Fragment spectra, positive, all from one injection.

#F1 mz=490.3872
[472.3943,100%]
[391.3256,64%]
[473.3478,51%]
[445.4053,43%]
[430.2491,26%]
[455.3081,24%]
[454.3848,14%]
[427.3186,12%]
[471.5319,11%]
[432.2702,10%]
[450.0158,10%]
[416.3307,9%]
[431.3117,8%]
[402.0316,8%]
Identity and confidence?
Best ion formula, uncertain: C30H52NO4+. It comes off at 82.8 min.

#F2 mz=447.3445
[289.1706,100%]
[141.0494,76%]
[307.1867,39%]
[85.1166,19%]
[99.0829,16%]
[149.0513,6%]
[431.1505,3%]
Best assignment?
Best ion formula, uncertain: C28H47O4+. Some main peaks are unassigned, so the spectrum may be mixed. It comes off at 83.3 min.

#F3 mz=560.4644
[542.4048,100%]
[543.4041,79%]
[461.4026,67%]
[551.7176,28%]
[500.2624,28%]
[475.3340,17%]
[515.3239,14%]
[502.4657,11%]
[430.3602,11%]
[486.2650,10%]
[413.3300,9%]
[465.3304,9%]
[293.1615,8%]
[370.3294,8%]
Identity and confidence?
Best ion formula, uncertain: C35H62NO4+. This scan alone may not settle the call. Some main peaks are unassigned, so the spectrum may be mixed. It comes off at 84.0 min.

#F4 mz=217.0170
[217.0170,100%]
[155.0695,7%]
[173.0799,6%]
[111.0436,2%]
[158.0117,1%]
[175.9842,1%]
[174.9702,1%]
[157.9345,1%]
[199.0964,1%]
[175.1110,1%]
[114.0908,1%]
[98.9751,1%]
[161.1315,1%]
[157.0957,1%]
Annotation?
Neutral losses: C3H6 to 174.9702. Small ions: 111.0436 C6H7O2+. Formula: undetermined. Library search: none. It comes off at 82.5 min.

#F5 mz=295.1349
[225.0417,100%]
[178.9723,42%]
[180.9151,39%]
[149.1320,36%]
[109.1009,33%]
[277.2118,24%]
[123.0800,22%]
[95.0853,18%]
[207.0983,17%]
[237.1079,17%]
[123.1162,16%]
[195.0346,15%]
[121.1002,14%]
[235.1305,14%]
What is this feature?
Small ions: 149.1320 C11H17+, 123.1162 C9H15+, 123.0800 C8H11O+, 109.1009 C8H13+, 95.0853 C7H11+. Formula: undetermined. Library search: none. It comes off at 82.6 min.

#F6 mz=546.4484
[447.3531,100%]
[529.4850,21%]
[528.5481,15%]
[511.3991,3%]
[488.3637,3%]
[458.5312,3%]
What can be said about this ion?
Best ion formula, uncertain: C34H60NO4+. This scan alone may not settle the call. It comes off at 82.2 min.

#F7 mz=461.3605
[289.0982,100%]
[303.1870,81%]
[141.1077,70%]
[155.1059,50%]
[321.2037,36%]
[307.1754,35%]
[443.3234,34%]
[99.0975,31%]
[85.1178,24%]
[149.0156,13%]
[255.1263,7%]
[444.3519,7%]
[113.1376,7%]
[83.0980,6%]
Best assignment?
Best ion formula, uncertain: C29H49O4+. This scan alone may not settle the call. Some main peaks are unassigned, so the spectrum may be mixed. It comes off at 83.9 min.

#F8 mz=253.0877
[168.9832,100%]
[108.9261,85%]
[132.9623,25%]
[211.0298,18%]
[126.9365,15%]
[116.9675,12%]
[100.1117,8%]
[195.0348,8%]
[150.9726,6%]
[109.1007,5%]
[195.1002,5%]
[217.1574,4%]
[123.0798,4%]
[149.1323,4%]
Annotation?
Small ions: 109.1007 C8H13+. Formula: undetermined. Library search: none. It comes off at 82.9 min.

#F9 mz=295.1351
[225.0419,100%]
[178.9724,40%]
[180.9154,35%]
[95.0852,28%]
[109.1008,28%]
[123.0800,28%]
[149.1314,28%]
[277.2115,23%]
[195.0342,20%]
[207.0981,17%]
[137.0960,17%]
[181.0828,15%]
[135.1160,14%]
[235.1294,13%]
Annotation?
Small ions: 149.1314 C11H17+, 137.0960 C9H13O+, 123.0800 C8H11O+, 109.1008 C8H13+, 95.0852 C7H11+. Formula: undetermined. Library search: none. It comes off at 83.6 min.

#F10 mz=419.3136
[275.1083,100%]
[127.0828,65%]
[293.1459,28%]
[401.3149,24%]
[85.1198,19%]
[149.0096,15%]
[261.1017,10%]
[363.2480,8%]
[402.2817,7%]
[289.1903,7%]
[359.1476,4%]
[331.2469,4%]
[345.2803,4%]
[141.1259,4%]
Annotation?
The ion is C26H43O4+. This scan alone may not settle the call. Some main peaks are unassigned, so the spectrum may be mixed. It comes off at 83.3 min.

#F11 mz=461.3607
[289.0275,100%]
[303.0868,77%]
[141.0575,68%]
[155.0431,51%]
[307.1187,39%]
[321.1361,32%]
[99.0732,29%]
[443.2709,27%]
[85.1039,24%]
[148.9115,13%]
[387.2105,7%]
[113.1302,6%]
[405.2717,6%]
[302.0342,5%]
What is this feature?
Best ion formula, uncertain: C29H49O4+. This scan alone may not settle the call. Some main peaks are unassigned, so the spectrum may be mixed. It comes off at 82.9 min.

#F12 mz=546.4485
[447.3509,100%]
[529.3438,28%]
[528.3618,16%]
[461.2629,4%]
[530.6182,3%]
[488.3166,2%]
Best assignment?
Best ion formula, uncertain: C34H60NO4+. This scan alone may not settle the call. It comes off at 83.3 min.

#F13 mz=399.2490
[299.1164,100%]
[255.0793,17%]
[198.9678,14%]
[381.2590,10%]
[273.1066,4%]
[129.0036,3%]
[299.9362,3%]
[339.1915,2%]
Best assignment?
The ion is C18H40O7P+. This scan alone may not settle the call. Some main peaks are unassigned, so the spectrum may be mixed. It comes off at 82.2 min.

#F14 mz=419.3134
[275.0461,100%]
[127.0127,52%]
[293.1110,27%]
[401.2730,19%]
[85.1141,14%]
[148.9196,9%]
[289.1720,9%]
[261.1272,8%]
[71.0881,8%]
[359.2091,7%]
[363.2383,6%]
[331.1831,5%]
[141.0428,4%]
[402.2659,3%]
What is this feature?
Best ion formula, uncertain: C26H43O4+. This scan alone may not settle the call. Some main peaks are unassigned, so the spectrum may be mixed. It comes off at 82.3 min.

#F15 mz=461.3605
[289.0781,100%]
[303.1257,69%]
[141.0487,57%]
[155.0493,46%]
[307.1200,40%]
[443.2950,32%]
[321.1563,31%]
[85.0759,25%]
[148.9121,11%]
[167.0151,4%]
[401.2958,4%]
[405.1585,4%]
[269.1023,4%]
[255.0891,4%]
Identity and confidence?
The ion is C29H49O4+. This scan alone may not settle the call. Some main peaks are unassigned, so the spectrum may be mixed. It comes off at 81.8 min.

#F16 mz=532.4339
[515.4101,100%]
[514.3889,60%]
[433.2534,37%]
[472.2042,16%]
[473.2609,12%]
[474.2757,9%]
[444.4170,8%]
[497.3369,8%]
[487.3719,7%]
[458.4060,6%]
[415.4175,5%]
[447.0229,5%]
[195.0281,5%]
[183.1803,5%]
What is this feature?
Neutral losses: NH3 to 515.4101. Main product ions: 515.4101 C33H55O4+, 444.4170 C30H54NO+. Best ion formula, uncertain: C33H58NO4+. It comes off at 81.8 min.

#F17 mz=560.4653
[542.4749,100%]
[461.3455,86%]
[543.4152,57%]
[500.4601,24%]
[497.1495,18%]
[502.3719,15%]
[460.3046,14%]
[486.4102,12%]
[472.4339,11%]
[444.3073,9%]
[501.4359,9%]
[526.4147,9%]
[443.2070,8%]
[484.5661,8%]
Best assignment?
Best ion formula, uncertain: C35H62NO4+. This scan alone may not settle the call. It comes off at 82.9 min.

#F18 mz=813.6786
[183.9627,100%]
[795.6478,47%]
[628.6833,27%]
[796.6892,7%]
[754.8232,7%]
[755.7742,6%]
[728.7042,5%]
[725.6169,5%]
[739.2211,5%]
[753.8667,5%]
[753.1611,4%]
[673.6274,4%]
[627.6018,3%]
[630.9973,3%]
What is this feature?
Best ion formula, uncertain: C47H94N2O6P+. This scan alone may not settle the call. It comes off at 83.3 min.

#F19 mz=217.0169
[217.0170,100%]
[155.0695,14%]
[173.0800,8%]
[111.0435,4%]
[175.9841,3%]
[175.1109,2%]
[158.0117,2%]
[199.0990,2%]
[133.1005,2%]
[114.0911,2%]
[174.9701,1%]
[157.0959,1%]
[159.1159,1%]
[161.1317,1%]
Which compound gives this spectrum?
Neutral losses: C3H6 to 174.9701. Formula: undetermined. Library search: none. It comes off at 83.5 min.

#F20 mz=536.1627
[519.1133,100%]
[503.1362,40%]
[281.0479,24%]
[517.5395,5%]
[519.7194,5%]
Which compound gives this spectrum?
Likely siloxane background ion. This scan alone may not settle the call. It comes off at 83.5 min.

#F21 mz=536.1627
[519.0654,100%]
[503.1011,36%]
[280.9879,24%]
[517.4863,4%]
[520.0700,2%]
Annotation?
Likely siloxane background ion. This scan alone may not settle the call. It comes off at 82.4 min.

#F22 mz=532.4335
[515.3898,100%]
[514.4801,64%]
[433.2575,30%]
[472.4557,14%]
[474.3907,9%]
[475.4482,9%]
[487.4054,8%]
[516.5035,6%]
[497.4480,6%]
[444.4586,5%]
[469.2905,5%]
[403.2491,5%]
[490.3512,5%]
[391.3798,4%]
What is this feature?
Best ion formula, uncertain: C33H58NO4+. This scan alone may not settle the call. Some main peaks are unassigned, so the spectrum may be mixed. It comes off at 83.9 min.

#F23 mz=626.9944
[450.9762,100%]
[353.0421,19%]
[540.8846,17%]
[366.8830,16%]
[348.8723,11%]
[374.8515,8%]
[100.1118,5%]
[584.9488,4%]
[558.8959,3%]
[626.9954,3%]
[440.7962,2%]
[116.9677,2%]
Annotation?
Likely inorganic or metal-containing ion. It comes off at 82.2 min.

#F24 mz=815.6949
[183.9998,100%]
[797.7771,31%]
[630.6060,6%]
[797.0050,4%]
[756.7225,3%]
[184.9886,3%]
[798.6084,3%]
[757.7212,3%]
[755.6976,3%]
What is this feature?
A weak lead: SM 42:1;O2, C47H95N2O6P, [M+H]+. This scan alone may not settle the call. It comes off at 83.0 min.

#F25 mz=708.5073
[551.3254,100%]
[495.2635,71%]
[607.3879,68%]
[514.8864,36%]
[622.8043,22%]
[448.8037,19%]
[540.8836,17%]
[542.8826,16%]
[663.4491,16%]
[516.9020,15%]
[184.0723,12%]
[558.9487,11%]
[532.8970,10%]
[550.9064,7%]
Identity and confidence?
Neutral losses: C2H7N to 663.4491. Tentative formulas, best first: C44H71NO4P+ 0.12. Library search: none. It comes off at 82.8 min.

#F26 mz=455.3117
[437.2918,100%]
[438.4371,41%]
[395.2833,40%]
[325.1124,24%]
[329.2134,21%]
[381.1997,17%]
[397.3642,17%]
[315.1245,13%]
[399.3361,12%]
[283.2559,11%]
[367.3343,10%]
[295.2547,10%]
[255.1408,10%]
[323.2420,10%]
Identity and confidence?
Best ion formula, uncertain: C27H44NaO4+. This scan alone may not settle the call. It comes off at 82.5 min.

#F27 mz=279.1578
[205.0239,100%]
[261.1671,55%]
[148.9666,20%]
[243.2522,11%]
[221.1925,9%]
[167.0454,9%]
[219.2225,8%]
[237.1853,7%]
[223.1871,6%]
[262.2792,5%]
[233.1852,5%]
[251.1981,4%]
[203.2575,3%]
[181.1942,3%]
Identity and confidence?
The ion is C16H23O4+. This scan alone may not settle the call. Some main peaks are unassigned, so the spectrum may be mixed. It comes off at 82.1 min.

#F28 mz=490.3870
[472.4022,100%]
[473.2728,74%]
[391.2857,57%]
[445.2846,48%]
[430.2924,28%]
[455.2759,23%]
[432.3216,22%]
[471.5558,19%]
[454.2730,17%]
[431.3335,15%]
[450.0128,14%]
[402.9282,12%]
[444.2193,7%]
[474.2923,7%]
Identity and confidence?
Best ion formula, uncertain: C30H52NO4+. Some main peaks are unassigned, so the spectrum may be mixed. It comes off at 83.8 min.

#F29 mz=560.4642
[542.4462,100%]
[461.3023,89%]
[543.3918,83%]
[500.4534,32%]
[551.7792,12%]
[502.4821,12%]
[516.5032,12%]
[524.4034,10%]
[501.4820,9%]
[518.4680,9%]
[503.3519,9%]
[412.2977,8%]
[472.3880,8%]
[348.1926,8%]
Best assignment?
Best ion formula, uncertain: C35H62NO4+. This scan alone may not settle the call. It comes off at 81.9 min.

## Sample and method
Species: Mus musculus
Mass spectrometer: LTQ Orbitrap Velos Pro
Material: lung
Method: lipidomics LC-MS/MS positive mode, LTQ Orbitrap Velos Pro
Time: 2 days
Data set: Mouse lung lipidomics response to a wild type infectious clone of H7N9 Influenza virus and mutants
Tags: omics, lipidomics, H7N9
